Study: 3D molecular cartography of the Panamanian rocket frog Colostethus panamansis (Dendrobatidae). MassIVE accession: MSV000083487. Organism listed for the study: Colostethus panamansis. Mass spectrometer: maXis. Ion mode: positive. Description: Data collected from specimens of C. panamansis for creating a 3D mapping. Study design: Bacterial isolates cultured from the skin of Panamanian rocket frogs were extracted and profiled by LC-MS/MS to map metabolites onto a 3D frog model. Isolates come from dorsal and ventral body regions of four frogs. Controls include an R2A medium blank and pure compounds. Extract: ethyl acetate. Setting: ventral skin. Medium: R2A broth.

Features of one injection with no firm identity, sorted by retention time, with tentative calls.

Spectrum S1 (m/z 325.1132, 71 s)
TOP [>70%]: 127.0387 [C6H7O3+]
MID [10-30%]: 97.0288 [C5H5O2+]; 99.0448 [C5H7O2+]; 101.0250 [C4H5O3+]; 109.0297 [C6H5O2+]; 115.0396 [C5H7O3+]; 145.0490 [C6H9O4+]
LOW [<10%]: 123.0408; 128.0408; 133.0469; 139.0392 [C7H7O3+]; 149.0592 [C9H9O2+]; 151.0435; 165.0585; 185.9594; 193.0476; 220.9832; 241.0710 [C11H13O6+ loss of CH8O4]
ID: Likely formula C12H20O10 ([M+H]+, ion C12H21O10+).

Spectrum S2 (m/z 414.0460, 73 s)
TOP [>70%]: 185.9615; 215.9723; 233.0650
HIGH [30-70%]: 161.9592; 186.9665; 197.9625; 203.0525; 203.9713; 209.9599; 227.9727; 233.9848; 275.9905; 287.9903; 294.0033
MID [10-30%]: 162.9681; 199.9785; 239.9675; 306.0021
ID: Reads as inorganic or metal-containing ion.

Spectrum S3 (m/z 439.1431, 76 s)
TOP [>70%]: 439.1425 [C15H28NaO13+ (precursor)]
HIGH [30-70%]: 277.0894 [C9H18NaO8+]
LOW [<10%]: 158.0164; 177.0058; 207.0159 [C6H7O8+]; 221.0265 [C5H10NaO8+]; 224.0866; 229.9632; 250.9708; 255.0302 [C5H12NaO10+]; 264.9749; 265.0558; 268.0231; 272.9924; 278.0957; 284.9414; 291.0331 [C8H12NaO10+]; 319.1021
ID: Likely formula C15H28O13 ([M+Na]+, ion C15H28NaO13+). This scan alone may not settle the call.
Chance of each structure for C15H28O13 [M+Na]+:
  OCC(O)COC1OC(CO)C(OC2OC(CO)C(O)C(O)C2O)C(O)C1O, p=0.07
  OCC(O)COC1OC(COC2OC(CO)C(O)C(O)C2O)C(O)C(O)C1O, p=0.04
  2-(D-glucopyranosyloxy)-3-hydroxypropyl D-galactopyranoside, OCC(COC1OC(CO)C(O)C(O)C1O)OC1OC(CO)C(O)C(O)C1O, p=0.03
  OCC1OC(OCC(O)COC2OC(CO)C(O)C(O)C2O)C(O)C(O)C1O, p=0.03
  none of these, p=0.83

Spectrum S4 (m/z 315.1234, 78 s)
TOP [>70%]: 149.0589 [C9H9O2+]
HIGH [30-70%]: 105.0321 [C7H5O+ benzoyl]
MID [10-30%]: 186.9893
LOW [<10%]: 130.0836; 151.0632; 177.0297; 179.0053; 188.9646; 215.1373; 224.0123; 231.9369; 237.9228; 239.1499; 261.0271
ID: [M+H]+ of C18H18O5, probably Diethylene glycol dibenzoate, O=C(OCCOCCOC(=O)c1ccccc1)c1ccccc1.
Chance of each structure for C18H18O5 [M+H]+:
  Diethylene glycol dibenzoate, O=C(OCCOCCOC(=O)c1ccccc1)c1ccccc1, p=0.81
  none of these, p=0.19

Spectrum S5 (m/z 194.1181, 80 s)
TOP [>70%]: 135.0441 [C8H7O2+ loss of C3H9N]
HIGH [30-70%]: 107.0501 [C7H7O+ loss of C4H9NO]
MID [10-30%]: 136.0474; 194.1186 [C11H16NO2+ (precursor)]
LOW [<10%]: 108.0541
ID: Best ion formula, uncertain: C11H16NO2+. This scan alone may not settle the call.

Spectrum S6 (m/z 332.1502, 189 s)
TOP [>70%]: 149.0597 [C9H9O2+]
MID [10-30%]: 105.0348 [C7H5O+]; 150.0621
LOW [<10%]: 148.9229; 174.1472; 217.0788; 233.0654; 258.9725; 261.9431; 268.9578; 271.8992; 272.1661; 278.9061; 303.1418; 303.1882; 312.1895; 321.0349
ID: Best ion formula, uncertain: C18H22NO5+. Another ion of the same compound would help confirm this.

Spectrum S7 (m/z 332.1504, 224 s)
TOP [>70%]: 149.0596 [C9H9O2+]
MID [10-30%]: 105.0349 [C7H5O+]; 150.0614
LOW [<10%]: 109.0658 [C7H9O+]; 148.0164; 246.8255; 269.8623; 305.2043; 326.8676
ID: [M+NH4]+ of C18H18O5; best candidate, uncertain: Diethylene glycol dibenzoate, O=C(OCCOCCOC(=O)c1ccccc1)c1ccccc1. Likely class: Benzene and substituted derivatives.
Chance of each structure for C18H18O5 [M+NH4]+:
  Diethylene glycol dibenzoate, O=C(OCCOCCOC(=O)c1ccccc1)c1ccccc1, p=0.55
  none of these, p=0.45

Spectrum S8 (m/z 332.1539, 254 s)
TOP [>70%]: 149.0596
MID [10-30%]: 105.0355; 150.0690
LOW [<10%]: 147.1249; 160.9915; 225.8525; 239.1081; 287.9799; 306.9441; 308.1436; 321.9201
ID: Not annotated.

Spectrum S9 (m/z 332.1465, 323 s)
TOP [>70%]: 149.0597 [C9H9O2+]
HIGH [30-70%]: 105.0352 [C7H5O+]
MID [10-30%]: 150.0628
LOW [<10%]: 106.0438; 233.0638; 239.8651; 270.9132; 270.9446; 277.8084; 292.8942; 295.1987; 303.8636
ID: Best ion formula, uncertain: C18H22NO5+. Another ion of the same compound would help confirm this.

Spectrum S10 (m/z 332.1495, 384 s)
TOP [>70%]: 149.0599 [C9H9O2+]
HIGH [30-70%]: 105.0332 [C7H5O+]
MID [10-30%]: 150.0621
LOW [<10%]: 106.0406; 151.0597; 186.9960; 220.8689; 286.9873; 300.9311
ID: [M+NH4]+ of C18H18O5; best candidate, uncertain: Diethylene glycol dibenzoate, O=C(OCCOCCOC(=O)c1ccccc1)c1ccccc1. Likely class: Benzene and substituted derivatives.
Chance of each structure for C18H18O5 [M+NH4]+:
  Diethylene glycol dibenzoate, O=C(OCCOCCOC(=O)c1ccccc1)c1ccccc1, p=0.55
  none of these, p=0.45

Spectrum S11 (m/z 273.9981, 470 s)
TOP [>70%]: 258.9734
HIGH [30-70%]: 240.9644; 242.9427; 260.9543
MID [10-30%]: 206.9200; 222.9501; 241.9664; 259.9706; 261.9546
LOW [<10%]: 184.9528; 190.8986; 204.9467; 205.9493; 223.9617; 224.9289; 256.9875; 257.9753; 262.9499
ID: Reads as inorganic or metal-containing ion.

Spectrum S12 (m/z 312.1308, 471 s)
TOP [>70%]: 180.0864
HIGH [30-70%]: 162.0788
MID [10-30%]: 149.0612 [C9H9O2+]
LOW [<10%]: 135.0621; 136.0634; 137.0580; 163.0791; 180.1331; 181.0911; 200.9962; 211.1632; 221.9855; 230.9755; 251.1578; 258.9757; 278.8948; 296.8982; 312.1281 [C12H18N5O5+ (precursor)]
ID: Likely formula C12H17N5O5 ([M+H]+, ion C12H18N5O5+). Likely class: Purine nucleosides.
Chance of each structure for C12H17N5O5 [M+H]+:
  OCCNc1ncnc2c1ncn2C1OC(CO)C(O)C1O, p=0.14
  CC(O)c1nc2c(N)ncnc2n1C1OC(CO)C(O)C1O, p=0.06
  N2,N2-Dimethylguanosine, CN(C)c1nc2c(ncn2C2OC(CO)C(O)C2O)c(=O)[nH]1, p=0.04
  none of these, p=0.76

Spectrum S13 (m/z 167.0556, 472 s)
TOP [>70%]: 151.0250 [C4H7O6+ loss of CH4]
HIGH [30-70%]: 133.0151 [C4H5O5+ loss of CH6O]
MID [10-30%]: 152.0263
LOW [<10%]: 103.9736; 114.9932; 118.9991 [C3H3O5+ loss of C2H8O]; 120.0765; 120.9742; 134.0198; 140.0405; 142.9873; 150.0512; 153.0071; 156.9962; 157.0166; 163.0388
ID: Likely formula C5H10O6 ([M+H]+, ion C5H11O6+). This scan alone may not settle the call.

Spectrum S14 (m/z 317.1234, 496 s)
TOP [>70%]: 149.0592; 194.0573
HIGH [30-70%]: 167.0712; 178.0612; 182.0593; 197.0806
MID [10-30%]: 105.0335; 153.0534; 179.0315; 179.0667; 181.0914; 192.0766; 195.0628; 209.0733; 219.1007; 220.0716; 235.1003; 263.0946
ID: Formula candidates: C15H17N4O4+ (95% of fragment height).

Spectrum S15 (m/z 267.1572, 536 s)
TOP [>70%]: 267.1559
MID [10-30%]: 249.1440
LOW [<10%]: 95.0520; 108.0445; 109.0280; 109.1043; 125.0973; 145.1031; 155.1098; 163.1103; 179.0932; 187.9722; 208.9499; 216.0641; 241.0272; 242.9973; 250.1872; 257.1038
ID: Best ion formula, uncertain: C15H23O4+. This scan alone may not settle the call.

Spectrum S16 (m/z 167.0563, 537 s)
TOP [>70%]: 151.0237 [C4H7O6+ loss of CH4]
HIGH [30-70%]: 149.0450 [C5H9O5+ loss of H2O]
MID [10-30%]: 133.0102; 152.0302; 167.0579
LOW [<10%]: 103.0734; 105.9851; 115.0053; 130.1141; 134.0111; 150.0461; 156.9987
ID: Likely formula C5H10O6 ([M+H]+, ion C5H11O6+). This scan alone may not settle the call.

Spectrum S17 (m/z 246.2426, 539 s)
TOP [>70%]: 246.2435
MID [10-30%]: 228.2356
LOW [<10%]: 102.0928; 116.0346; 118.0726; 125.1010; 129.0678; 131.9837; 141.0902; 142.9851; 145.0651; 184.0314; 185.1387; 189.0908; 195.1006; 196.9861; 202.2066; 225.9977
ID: The ion is C14H32NO2+. This scan alone may not settle the call.

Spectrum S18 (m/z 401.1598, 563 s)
TOP [>70%]: 315.0882 [C17H15O6+ loss of C5H10O]
HIGH [30-70%]: 167.0701 [C9H11O3+]; 217.0870 [C13H13O3+]; 330.1080; 337.1097 [C20H17O5+ loss of C2H8O2]; 368.1251; 383.1496 [C22H23O6+ loss of H2O]
MID [10-30%]: 264.0818; 279.0997 [C18H15O3+]; 290.0985; 291.0987 [C19H15O3+]; 292.0749; 293.0758; 307.0972 [C19H15O4+ loss of C3H10O3]; 308.1009; 316.0892; 323.1302 [C20H19O4+ loss of C2H6O3]; 353.1021 [C20H17O6+ loss of C2H8O]
ID: Likely syringaresinol, COc1cc(C2OCC3C(c4cc(OC)c(O)c(OC)c4)OCC23)cc(OC)c1O or a close isomer (C22H26O8, [M+H-H2O]+).
Chance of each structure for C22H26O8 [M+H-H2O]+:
  syringaresinol, COc1cc(C2OCC3C(c4cc(OC)c(O)c(OC)c4)OCC23)cc(OC)c1O, p=0.26
  none of these, p=0.74

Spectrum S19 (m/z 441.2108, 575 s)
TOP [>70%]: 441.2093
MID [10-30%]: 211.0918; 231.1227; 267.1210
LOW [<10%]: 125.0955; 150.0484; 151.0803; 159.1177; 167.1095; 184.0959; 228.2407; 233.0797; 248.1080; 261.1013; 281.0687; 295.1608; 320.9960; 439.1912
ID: The ion is C20H34NaO9+. Another ion of the same compound would help confirm this.

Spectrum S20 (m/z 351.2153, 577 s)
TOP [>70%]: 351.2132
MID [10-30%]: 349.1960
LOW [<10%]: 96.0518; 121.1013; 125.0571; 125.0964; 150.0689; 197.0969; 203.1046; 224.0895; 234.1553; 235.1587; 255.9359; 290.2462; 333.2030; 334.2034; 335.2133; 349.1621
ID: Mass differences fit H2O to 333.2030.

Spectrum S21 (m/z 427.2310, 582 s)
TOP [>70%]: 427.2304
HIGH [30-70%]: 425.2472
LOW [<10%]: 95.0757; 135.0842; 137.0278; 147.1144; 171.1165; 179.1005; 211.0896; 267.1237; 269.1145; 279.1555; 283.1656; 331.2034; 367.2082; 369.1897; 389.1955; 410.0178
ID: The ion is C20H36NaO8+. Another ion of the same compound would help confirm this.

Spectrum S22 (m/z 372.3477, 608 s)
TOP [>70%]: 324.3266 [C21H42NO+ loss of CH4O2]; 372.3458 [C22H46NO3+ (precursor)]
MID [10-30%]: 325.3286; 354.3359 [C22H44NO2+ loss of H2O]
LOW [<10%]: 122.0811 [C4H12NO3+]; 192.1364; 310.3104 [C20H40NO+ loss of C2H6O2]; 326.3364
ID: [M+H]+ of C22H45NO3; a weak lead is N,N-bis(2-hydroxyethyl)octadec-9-en-1-amine oxide, CCCCCCCCC=CCCCCCCCC[N+]([O-])(CCO)CCO or something close to it.
Chance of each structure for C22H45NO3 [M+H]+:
  N,N-bis(2-hydroxyethyl)octadec-9-en-1-amine oxide, CCCCCCCCC=CCCCCCCCC[N+]([O-])(CCO)CCO, p=0.57
  none of these, p=0.43

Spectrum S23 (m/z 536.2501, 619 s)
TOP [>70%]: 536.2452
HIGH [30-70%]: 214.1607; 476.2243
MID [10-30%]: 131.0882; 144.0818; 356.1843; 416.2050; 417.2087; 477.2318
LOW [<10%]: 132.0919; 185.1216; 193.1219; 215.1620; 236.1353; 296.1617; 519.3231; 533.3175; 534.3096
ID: Mass differences fit C2H4O2 to 476.2243, C6H12O6 to 356.1843.

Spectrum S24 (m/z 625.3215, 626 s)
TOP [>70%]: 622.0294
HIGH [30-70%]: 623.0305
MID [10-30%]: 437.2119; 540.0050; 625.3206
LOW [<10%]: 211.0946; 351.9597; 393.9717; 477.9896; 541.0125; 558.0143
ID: Best ion formula, uncertain: C30H50NaO12+. Another ion of the same compound would help confirm this. Much of the strong signal is not assigned to this ion.

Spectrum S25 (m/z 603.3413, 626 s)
TOP [>70%]: 227.1263 [C12H19O4+]
HIGH [30-70%]: 189.1122 [C9H17O4+]; 397.2160; 415.2324 [C21H35O8+]
MID [10-30%]: 125.0946 [C8H13O+]; 153.0911 [C9H13O2+]; 171.0977; 190.1153; 245.1368 [C12H21O5+]; 379.2110 [C21H31O6+]; 416.2330; 585.3396; 601.3054; 601.3458
LOW [<10%]: 240.1735; 289.1763; 398.2224; 399.2324
ID: Best ion formula, uncertain: C30H51O12+.
